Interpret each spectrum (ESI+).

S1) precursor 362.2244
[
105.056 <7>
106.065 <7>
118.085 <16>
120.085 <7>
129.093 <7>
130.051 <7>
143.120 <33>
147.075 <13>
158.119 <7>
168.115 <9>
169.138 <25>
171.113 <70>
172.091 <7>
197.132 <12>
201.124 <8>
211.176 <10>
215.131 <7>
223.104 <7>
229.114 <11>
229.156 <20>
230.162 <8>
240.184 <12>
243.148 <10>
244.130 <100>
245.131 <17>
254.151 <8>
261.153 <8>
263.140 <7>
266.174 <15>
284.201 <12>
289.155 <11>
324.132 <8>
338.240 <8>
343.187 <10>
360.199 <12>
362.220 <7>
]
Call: Low-mass fragments fit 147.075 C5H11N2O3+, 118.085 C5H12NO2+. RT 169 s.

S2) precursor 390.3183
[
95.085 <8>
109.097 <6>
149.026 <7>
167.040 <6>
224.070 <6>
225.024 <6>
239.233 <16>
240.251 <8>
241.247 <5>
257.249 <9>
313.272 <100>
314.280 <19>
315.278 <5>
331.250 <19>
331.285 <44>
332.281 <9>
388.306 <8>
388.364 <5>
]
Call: Tentative formulas, best first: C21H44NO5+ (66% of fragment height). RT 433 s.

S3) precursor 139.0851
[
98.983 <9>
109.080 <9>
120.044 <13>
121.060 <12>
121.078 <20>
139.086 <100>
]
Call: Ion formula C7H11N2O+; adduct and structure open. This scan alone may not settle the call. RT 386 s.

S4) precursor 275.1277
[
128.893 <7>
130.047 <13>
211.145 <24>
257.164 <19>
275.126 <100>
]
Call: Ion formula C14H20NaO4+; adduct and structure open. Another ion of the same compound would help confirm this. RT 301 s.

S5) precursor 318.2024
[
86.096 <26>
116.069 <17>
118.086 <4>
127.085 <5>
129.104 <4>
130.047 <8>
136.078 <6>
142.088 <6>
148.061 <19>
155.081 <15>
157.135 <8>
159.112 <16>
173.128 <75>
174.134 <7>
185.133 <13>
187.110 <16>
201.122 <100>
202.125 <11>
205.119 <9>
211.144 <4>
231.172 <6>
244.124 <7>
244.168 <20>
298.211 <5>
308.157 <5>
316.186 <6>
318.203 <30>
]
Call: Tentative composition C14H28N3O5+. RT 128 s.
Peaks:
318.203 = C14H28N3O5+ precursor
244.168 = C11H22N3O3+
211.144 = C11H19N2O2+
205.119 = C8H17N2O4+
201.122 = C9H17N2O3+
173.128 = C8H17N2O2+
159.112 = C7H15N2O2+
157.135 = C8H17N2O+
155.081 = C7H11N2O2+
148.061 = C5H10NO4+
142.088 = C7H12NO2+
127.085 = C6H11N2O+
118.086 = C5H12NO2+
116.069 = C5H10NO2+
86.096 = C5H12N+
Candidates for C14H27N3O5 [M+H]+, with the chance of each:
Ser-Ile-Val, CCC(C)C(NC(=O)C(N)CO)C(=O)NC(C(=O)O)C(C)C 0.33
Ser-Leu-Val, CC(C)CC(NC(=O)C(N)CO)C(=O)NC(C(=O)O)C(C)C 0.11
Ile-Ser-Val, CCC(C)C(N)C(=O)NC(CO)C(=O)NC(C(=O)O)C(C)C 0.05
Leu-Ser-Val, CC(C)CC(N)C(=O)NC(CO)C(=O)NC(C(=O)O)C(C)C 0.03
none of these 0.48

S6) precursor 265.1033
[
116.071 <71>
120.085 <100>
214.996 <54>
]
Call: Tentative composition C12H18NaO5+. Another ion of the same compound would help confirm this. RT 274 s.

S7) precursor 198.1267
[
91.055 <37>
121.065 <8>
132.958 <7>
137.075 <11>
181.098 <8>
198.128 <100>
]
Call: Tentative composition C14H16N+. RT 596 s.
Peaks:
198.128 = C14H16N+ precursor
91.055 = C7H7+

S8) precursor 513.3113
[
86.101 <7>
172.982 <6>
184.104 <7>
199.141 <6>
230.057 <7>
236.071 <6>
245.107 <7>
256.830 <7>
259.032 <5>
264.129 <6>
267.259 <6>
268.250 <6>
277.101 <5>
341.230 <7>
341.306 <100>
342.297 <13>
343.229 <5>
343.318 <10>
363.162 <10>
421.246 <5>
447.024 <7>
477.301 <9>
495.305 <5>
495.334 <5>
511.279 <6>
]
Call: Tentatively the lipid LPG 18:0 (C24H49O9P, [M+H]+). This scan alone may not settle the call. RT 404 s.
Peaks:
495.305 = C24H48O8P+
343.318 = C21H43O3+
341.306 = C21H41O3+

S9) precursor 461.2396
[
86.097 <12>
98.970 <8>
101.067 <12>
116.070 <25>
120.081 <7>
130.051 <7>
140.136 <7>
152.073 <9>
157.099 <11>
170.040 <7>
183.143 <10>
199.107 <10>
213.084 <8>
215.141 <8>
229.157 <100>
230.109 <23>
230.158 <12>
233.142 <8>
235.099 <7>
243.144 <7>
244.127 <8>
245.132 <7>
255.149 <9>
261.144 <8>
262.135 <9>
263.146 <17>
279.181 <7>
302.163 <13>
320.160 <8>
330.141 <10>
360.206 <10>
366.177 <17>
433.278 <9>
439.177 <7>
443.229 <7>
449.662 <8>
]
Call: Low-mass fragments fit 116.070 C5H10NO2+, 86.097 C5H12N+. RT 222 s.

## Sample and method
Source: Staphylococcus hominis
Instrument: maXis
Medium: Tryptic Soy Broth
Extract: methanol
Setting: healthy human skin isolate
Material: bacterial culture supernatant extract
Dataset: Staphylococcus healthy skin isolates
Repository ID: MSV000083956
